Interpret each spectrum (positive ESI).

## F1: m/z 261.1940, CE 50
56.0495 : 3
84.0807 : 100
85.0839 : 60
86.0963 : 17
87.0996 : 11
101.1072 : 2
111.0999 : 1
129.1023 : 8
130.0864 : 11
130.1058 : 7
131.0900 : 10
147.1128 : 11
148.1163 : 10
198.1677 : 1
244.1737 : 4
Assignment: By mass alone: 147.1128 C6H15N2O2+, 130.0864 C6H12NO2+, 129.1023 C6H13N2O+, 86.0963 C5H12N+, 84.0807 C5H10N+. Often a marker: 86.0963 (leucine or isoleucine immonium), 84.0807 (lysine or pipecolate immonium); isomers are possible. The spectrum may be mixed. RT 11.1 min.

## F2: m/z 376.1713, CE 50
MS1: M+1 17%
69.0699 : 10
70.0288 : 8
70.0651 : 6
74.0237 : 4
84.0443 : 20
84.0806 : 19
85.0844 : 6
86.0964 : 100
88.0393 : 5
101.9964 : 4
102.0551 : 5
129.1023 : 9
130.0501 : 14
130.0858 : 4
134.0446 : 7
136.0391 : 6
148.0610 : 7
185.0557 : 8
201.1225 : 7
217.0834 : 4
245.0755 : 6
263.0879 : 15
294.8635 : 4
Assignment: Ion C15H26N3O8+, likely [M+H]+ of C15H25N3O8; structure open. Estimated probability 0.98. RT 11.1 min.
Peak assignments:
  263.0879 = C9H15N2O7+
  201.1225 = C9H17N2O3+
  185.0557 = C7H9N2O4+
  148.0610 = C5H10NO4+
  136.0391 = C7H6NO2+
  134.0446 = C4H8NO4+
  130.0858 = C6H12NO2+
  130.0501 = C5H8NO3+
  129.1023 = C6H13N2O+
  102.0551 = C4H8NO2+
  88.0393 = C3H6NO2+
  86.0964 = C5H12N+
  84.0806 = C5H10N+
  84.0443 = C4H6NO+
  74.0237 = C2H4NO2+
  70.0651 = C4H8N+
  70.0288 = C3H4NO+
  69.0699 = C5H9+
Candidates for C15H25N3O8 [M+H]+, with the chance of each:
  Leu-Asp-Glu, CC(C)CC(N)C(=O)NC(CC(=O)O)C(=O)NC(CCC(=O)O)C(=O)O (0.13)
  Ile-Asp-Glu, CCC(C)C(N)C(=O)NC(CC(=O)O)C(=O)NC(CCC(=O)O)C(=O)O (0.08)
  other (0.79)

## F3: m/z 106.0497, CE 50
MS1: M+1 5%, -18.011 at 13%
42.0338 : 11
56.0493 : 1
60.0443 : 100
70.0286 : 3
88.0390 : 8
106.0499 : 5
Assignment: Likely SERINE, NC(CO)C(=O)O (C3H7NO3, [M+H]+). Likely class: Carboxylic acids and derivatives. Estimated probability 0.72. RT 11.1 min.
Peak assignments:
  106.0499 = precursor
  88.0390 = C3H6NO2+ (loss of H2O)
  60.0443 = C2H6NO+ (loss of CH2O2)
  42.0338 = C2H4N+ (loss of CH2O2 + H2O)
Candidates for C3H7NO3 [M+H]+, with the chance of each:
  SERINE, NC(CO)C(=O)O (0.72)
  other (0.28)

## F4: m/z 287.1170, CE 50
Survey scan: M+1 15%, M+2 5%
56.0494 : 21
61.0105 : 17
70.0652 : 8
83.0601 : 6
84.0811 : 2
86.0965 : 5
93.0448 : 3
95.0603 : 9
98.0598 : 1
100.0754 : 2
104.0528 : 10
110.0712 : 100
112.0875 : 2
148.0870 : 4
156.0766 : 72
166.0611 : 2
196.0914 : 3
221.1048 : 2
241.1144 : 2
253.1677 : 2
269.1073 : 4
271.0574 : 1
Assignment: Likely methionylhistidine, CSCCC(N)C(=O)NC(Cc1cnc[nH]1)C(=O)O or a close isomer (C11H18N4O3S, [M+H]+). Likely class: Carboxylic acids and derivatives. Estimated probability 0.76. RT 11.1 min.
Peak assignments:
  156.0766 = C6H10N3O2+
  148.0870 = C8H10N3+
  110.0712 = C5H8N3+
  104.0528 = C4H10NS+
  95.0603 = C5H7N2+
  86.0965 = C5H12N+
  83.0601 = C4H7N2+
  70.0652 = C4H8N+
  61.0105 = C2H5S+
  56.0494 = C3H6N+
Candidates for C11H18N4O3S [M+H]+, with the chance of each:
  methionylhistidine, CSCCC(N)C(=O)NC(Cc1cnc[nH]1)C(=O)O (0.76)
  other (0.24)

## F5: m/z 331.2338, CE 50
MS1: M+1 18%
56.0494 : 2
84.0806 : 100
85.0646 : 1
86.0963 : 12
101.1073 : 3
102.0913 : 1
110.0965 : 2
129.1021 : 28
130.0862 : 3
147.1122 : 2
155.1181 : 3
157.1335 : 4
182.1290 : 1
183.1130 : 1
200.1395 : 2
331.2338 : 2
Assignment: Tentatively Lys-Ala-Leu, CC(C)CC(NC(=O)C(C)NC(=O)C(N)CCCCN)C(=O)O or a related isomer (C15H30N4O4, [M+H]+). Estimated probability 0.52. RT 11.1 min.
Peak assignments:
  331.2338 = precursor
  129.1021 = C6H13N2O+
  86.0963 = C5H12N+
  84.0806 = C5H10N+
Candidates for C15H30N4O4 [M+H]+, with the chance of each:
  Lys-Ala-Ile, CCC(C)C(NC(=O)C(C)NC(=O)C(N)CCCCN)C(=O)O (0.30)
  Lys-Ala-Leu, CC(C)CC(NC(=O)C(C)NC(=O)C(N)CCCCN)C(=O)O (0.12)
  Lys-Ile-Ala, CCC(C)C(NC(=O)C(N)CCCCN)C(=O)NC(C)C(=O)O (0.05)
  other (0.53)

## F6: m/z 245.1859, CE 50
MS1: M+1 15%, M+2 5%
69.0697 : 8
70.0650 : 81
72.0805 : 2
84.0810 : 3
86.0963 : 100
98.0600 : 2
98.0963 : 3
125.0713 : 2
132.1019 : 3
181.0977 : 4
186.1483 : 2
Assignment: Tentatively H-Leu-Ile-OH, CCC(C)C(NC(=O)C(N)CC(C)C)C(=O)O or a related isomer (C12H24N2O3, [M+H]+). Likely class: Carboxylic acids and derivatives. Estimated probability 0.57. RT 11.1 min.
Peak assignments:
  86.0963 = C5H12N+
  70.0650 = C4H8N+
  69.0697 = C5H9+

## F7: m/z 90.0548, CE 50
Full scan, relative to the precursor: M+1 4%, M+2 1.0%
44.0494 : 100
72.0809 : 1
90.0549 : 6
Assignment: [M+H]+ of C3H7NO2; best candidate, uncertain: Alanine, CC(N)C(=O)O. Estimated probability 0.51. RT 11.1 min.
Peak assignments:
  90.0549 = precursor
  44.0494 = C2H6N+ (loss of CH2O2)
Candidates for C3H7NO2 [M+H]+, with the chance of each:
  Alanine, CC(N)C(=O)O (0.51)
  Sarcosine, CNCC(=O)O (0.13)
  other (0.36)

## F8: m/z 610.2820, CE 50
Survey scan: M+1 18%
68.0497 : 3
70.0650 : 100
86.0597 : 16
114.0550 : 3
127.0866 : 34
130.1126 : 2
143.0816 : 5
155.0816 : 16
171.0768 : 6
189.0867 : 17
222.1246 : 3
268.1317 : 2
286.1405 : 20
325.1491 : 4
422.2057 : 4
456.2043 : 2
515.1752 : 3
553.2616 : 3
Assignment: Tentatively NCC(=O)N1CCCC1C(=O)N1CC(O)CC1C(=O)NCC(=O)N1CCCC1C(=O)N1CC(O)CC1C(=O)NCC(=O)O or a related isomer (C26H39N7O10, [M+H]+). Estimated probability 0.56. RT 11.0 min.
Peak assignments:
  325.1491 = C13H25O9+
  189.0867 = C7H13N2O4+
  171.0768 = C7H11N2O3+
  155.0816 = C7H11N2O2+
  143.0816 = C6H11N2O2+
  127.0866 = C6H11N2O+
  86.0597 = C4H8NO+
  70.0650 = C4H8N+
Candidates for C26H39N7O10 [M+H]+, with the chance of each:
  NCC(=O)N1CCCC1C(=O)N1CC(O)CC1C(=O)NCC(=O)N1CCCC1C(=O)N1CC(O)CC1C(=O)NCC(=O)O (0.56)
  other (0.44)

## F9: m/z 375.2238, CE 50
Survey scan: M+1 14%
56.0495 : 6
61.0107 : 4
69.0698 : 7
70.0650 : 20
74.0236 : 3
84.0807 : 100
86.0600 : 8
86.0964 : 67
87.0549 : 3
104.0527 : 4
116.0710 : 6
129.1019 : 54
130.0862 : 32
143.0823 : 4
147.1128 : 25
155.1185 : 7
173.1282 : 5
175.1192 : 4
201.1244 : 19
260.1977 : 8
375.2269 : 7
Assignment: Tentatively aspartylisoleucyllysine, CCC(C)C(NC(=O)C(N)CC(=O)O)C(=O)NC(CCCCN)C(=O)O or a related isomer (C16H30N4O6, [M+H]+). Estimated probability 0.52. RT 11.1 min.
Peak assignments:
  375.2269 = precursor
  175.1192 = C6H15N4O2+
  173.1282 = C8H17N2O2+
  155.1185 = C8H15N2O+
  147.1128 = C6H15N2O2+
  130.0862 = C6H12NO2+
  129.1019 = C6H13N2O+
  116.0710 = C5H10NO2+
  86.0964 = C5H12N+
  86.0600 = C4H8NO+
  84.0807 = C5H10N+
  70.0650 = C4H8N+
  69.0698 = C5H9+
  56.0495 = C3H6N+
Candidates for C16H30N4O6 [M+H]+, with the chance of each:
  aspartylleucyllysine, CC(C)CC(NC(=O)C(N)CC(=O)O)C(=O)NC(CCCCN)C(=O)O (0.10)
  aspartylisoleucyllysine, CCC(C)C(NC(=O)C(N)CC(=O)O)C(=O)NC(CCCCN)C(=O)O (0.09)
  other (0.81)

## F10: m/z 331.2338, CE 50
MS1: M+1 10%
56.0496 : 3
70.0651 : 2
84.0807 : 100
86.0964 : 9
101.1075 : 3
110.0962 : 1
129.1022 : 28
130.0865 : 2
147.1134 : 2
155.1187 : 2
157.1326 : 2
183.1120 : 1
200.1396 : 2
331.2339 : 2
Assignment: Tentatively Lys-Ala-Leu, CC(C)CC(NC(=O)C(C)NC(=O)C(N)CCCCN)C(=O)O or a related isomer (C15H30N4O4, [M+H]+). Estimated probability 0.52. RT 11.0 min.
Peak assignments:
  331.2339 = precursor
  129.1022 = C6H13N2O+
  86.0964 = C5H12N+
  84.0807 = C5H10N+
Candidates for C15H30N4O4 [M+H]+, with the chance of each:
  Lys-Ala-Ile, CCC(C)C(NC(=O)C(C)NC(=O)C(N)CCCCN)C(=O)O (0.30)
  Lys-Ala-Leu, CC(C)CC(NC(=O)C(C)NC(=O)C(N)CCCCN)C(=O)O (0.12)
  Lys-Ile-Ala, CCC(C)C(NC(=O)C(N)CCCCN)C(=O)NC(C)C(=O)O (0.05)
  other (0.53)

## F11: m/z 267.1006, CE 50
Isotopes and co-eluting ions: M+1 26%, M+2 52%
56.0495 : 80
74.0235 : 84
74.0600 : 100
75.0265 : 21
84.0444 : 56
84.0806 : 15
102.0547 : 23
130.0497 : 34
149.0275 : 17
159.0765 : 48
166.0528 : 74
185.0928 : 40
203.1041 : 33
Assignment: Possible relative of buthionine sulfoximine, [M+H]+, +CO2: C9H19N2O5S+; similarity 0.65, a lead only. By mass alone: 159.0765 C6H11N2O3+, 130.0497 C5H8NO3+, 102.0547 C4H8NO2+, 84.0806 C5H10N+, 84.0444 C4H6NO+, 74.0600 C3H8NO+, 74.0235 C2H4NO2+, 56.0495 C3H6N+. Often a marker: 84.0444 (glutamate or glutamine fragment); isomers are possible. RT 11.0 min.

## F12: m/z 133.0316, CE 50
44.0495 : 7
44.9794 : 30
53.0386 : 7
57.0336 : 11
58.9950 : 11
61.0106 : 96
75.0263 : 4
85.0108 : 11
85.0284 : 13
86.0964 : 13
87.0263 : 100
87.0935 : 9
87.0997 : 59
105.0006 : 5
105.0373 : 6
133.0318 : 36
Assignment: Losses from the precursor: CH2O2 to 87.0263. By mass alone: 85.0284 C4H5O2+, 57.0336 C3H5O+, 53.0386 C4H5+. The spectrum may be mixed. RT 11.1 min.

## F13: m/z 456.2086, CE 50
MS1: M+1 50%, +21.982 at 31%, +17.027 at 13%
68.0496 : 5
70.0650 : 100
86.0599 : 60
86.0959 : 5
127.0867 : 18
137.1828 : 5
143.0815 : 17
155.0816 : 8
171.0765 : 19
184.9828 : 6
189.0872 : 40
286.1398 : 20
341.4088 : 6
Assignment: By mass alone: 171.0765 C7H11N2O3+, 155.0816 C7H11N2O2+, 143.0815 C6H11N2O2+, 127.0867 C6H11N2O+, 86.0599 C4H8NO+, 70.0650 C4H8N+, 68.0496 C4H6N+. Often a marker: 70.0650 (proline immonium); isomers are possible. RT 11.1 min.

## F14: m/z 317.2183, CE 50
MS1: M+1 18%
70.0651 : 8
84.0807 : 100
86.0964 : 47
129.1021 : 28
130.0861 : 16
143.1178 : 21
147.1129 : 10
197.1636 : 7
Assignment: Tentatively glycylisoleucyllysine, CCC(C)C(NC(=O)CN)C(=O)NC(CCCCN)C(=O)O or a related isomer (C14H28N4O4, [M+H]+). Likely class: Polypeptides. Estimated probability 0.52. RT 11.0 min.
Peak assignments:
  147.1129 = C6H15N2O2+
  143.1178 = C7H15N2O+
  130.0861 = C6H12NO2+
  129.1021 = C6H13N2O+
  86.0964 = C5H12N+
  84.0807 = C5H10N+
  70.0651 = C4H8N+
Candidates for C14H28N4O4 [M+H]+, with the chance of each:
  glycylisoleucyllysine, CCC(C)C(NC(=O)CN)C(=O)NC(CCCCN)C(=O)O (0.09)
  glycylleucyllysine, CC(C)CC(NC(=O)CN)C(=O)NC(CCCCN)C(=O)O (0.04)
  other (0.87)

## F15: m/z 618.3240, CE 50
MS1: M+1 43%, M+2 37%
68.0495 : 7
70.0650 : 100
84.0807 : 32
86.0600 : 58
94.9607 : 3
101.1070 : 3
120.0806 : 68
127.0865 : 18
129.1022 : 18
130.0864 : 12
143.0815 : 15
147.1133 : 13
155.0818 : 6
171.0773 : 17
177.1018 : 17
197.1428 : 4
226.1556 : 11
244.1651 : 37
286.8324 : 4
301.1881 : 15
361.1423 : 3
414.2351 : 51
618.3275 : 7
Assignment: Likely NCCCCC(NC(=O)C1CCCN1C(=O)CNC(=O)C1CC(O)CN1C(=O)C(Cc1ccccc1)NC(=O)CN)C(=O)O or a close isomer (C29H43N7O8, [M+H]+). Estimated probability 0.75. RT 11.0 min.
Peak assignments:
  618.3275 = precursor
  414.2351 = C18H32N5O6+
  244.1651 = C11H22N3O3+
  226.1556 = C11H20N3O2+
  177.1018 = C10H13N2O+
  171.0773 = C7H11N2O3+
  155.0818 = C7H11N2O2+
  147.1133 = C6H15N2O2+
  143.0815 = C6H11N2O2+
  130.0864 = C6H12NO2+
  129.1022 = C6H13N2O+
  127.0865 = C6H11N2O+
  120.0806 = C8H10N+
  86.0600 = C4H8NO+
  84.0807 = C5H10N+
  70.0650 = C4H8N+
  68.0495 = C4H6N+
Candidates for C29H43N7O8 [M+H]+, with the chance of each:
  NCCCCC(NC(=O)C1CCCN1C(=O)CNC(=O)C1CC(O)CN1C(=O)C(Cc1ccccc1)NC(=O)CN)C(=O)O (0.75)
  other (0.25)

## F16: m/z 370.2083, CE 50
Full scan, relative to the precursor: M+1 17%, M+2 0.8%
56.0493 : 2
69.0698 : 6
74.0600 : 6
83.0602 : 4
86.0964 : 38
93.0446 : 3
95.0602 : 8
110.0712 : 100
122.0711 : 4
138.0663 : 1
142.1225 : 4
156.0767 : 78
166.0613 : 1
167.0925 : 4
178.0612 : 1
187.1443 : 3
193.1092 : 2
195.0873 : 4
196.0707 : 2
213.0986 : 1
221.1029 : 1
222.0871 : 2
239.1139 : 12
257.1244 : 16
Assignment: Tentatively CCC(C)C(N)C(=O)NC(C(=O)NC(Cc1cnc[nH]1)C(=O)O)C(C)O or a related isomer (C16H27N5O5, [M+H]+). Likely class: Polypeptides. Estimated probability 0.52. RT 11.1 min.
Peak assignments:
  257.1244 = C10H17N4O4+
  239.1139 = C10H15N4O3+
  156.0767 = C6H10N3O2+
  142.1225 = C8H16NO+
  122.0711 = C6H8N3+
  110.0712 = C5H8N3+
  95.0602 = C5H7N2+
  86.0964 = C5H12N+
  83.0602 = C4H7N2+
  74.0600 = C3H8NO+
  69.0698 = C5H9+
Candidates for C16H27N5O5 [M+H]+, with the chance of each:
  CCC(C)C(N)C(=O)NC(C(=O)NC(Cc1cnc[nH]1)C(=O)O)C(C)O (0.39)
  CC(C)CC(N)C(=O)NC(C(=O)NC(Cc1cnc[nH]1)C(=O)O)C(C)O (0.03)
  other (0.58)

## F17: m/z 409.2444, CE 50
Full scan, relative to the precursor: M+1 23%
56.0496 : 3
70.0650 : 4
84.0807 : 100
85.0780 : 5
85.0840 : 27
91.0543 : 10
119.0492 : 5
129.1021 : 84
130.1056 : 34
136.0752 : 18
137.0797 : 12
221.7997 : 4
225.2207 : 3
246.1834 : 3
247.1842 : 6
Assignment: Tentatively Tyr-Lys-Val, CC(C)C(NC(=O)C(CCCCN)NC(=O)C(N)Cc1ccc(O)cc1)C(=O)O or a related isomer (C20H32N4O5, [M+H]+). Estimated probability 0.52. RT 11.0 min.
Peak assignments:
  136.0752 = C8H10NO+
  129.1021 = C6H13N2O+
  119.0492 = C8H7O+
  91.0543 = C7H7+
  84.0807 = C5H10N+
  70.0650 = C4H8N+
Candidates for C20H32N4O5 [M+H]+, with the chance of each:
  Tyr-Lys-Val, CC(C)C(NC(=O)C(CCCCN)NC(=O)C(N)Cc1ccc(O)cc1)C(=O)O (0.52)
  Lys-Tyr-Val, CC(C)C(NC(=O)C(Cc1ccc(O)cc1)NC(=O)C(N)CCCCN)C(=O)O (0.04)
  other (0.44)

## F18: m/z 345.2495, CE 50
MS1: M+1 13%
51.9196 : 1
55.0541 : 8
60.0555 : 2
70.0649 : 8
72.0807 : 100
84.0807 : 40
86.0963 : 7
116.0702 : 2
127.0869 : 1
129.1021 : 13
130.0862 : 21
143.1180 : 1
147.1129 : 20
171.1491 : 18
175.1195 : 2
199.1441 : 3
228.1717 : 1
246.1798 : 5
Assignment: Tentatively valylvalyllysine, CC(C)C(N)C(=O)NC(C(=O)NC(CCCCN)C(=O)O)C(C)C or a related isomer (C16H32N4O4, [M+H]+). Likely class: Polypeptides. Estimated probability 0.67. RT 11.1 min.
Peak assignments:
  171.1491 = C9H19N2O+
  147.1129 = C6H15N2O2+
  130.0862 = C6H12NO2+
  129.1021 = C6H13N2O+
  86.0963 = C5H12N+
  84.0807 = C5H10N+
  72.0807 = C4H10N+
  70.0649 = C4H8N+
  55.0541 = C4H7+
Candidates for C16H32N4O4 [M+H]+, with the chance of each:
  valylvalyllysine, CC(C)C(N)C(=O)NC(C(=O)NC(CCCCN)C(=O)O)C(C)C (0.67)
  other (0.33)

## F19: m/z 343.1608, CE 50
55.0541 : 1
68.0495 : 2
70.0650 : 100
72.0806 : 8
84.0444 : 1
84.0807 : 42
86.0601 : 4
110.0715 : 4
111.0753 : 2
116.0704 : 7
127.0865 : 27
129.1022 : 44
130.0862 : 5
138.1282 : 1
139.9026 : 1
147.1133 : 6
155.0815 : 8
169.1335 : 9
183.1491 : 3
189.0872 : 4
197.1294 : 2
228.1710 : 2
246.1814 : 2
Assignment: Ion C14H23N4O6+, likely [M+H]+ of C14H22N4O6; structure open. Estimated probability 0.89. The spectrum may be mixed. RT 11.0 min.
Peak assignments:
  169.1335 = C9H17N2O+
  155.0815 = C7H11N2O2+
  147.1133 = C6H15N2O2+
  130.0862 = C6H12NO2+
  129.1022 = C6H13N2O+
  127.0865 = C6H11N2O+
  116.0704 = C5H10NO2+
  86.0601 = C4H8NO+
  84.0807 = C5H10N+
  72.0806 = C4H10N+
  70.0650 = C4H8N+
Candidates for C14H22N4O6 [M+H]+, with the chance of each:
  NCC(=O)N1CCCC1C(=O)NCC(=O)N1CC(O)CC1C(=O)O (0.10)
  NCC(=O)N1CCCC1C(=O)N1CC(O)CC1C(=O)NCC(=O)O (in silico) (0.07)
  other (0.83)

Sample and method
Species: Escherichia coli
Acquired on: Thermo Orbitrap Exploris 240
Material: culture supernatant
Dose: 4x MIC
Strain: clinical isolate
Time: 0 h
Study: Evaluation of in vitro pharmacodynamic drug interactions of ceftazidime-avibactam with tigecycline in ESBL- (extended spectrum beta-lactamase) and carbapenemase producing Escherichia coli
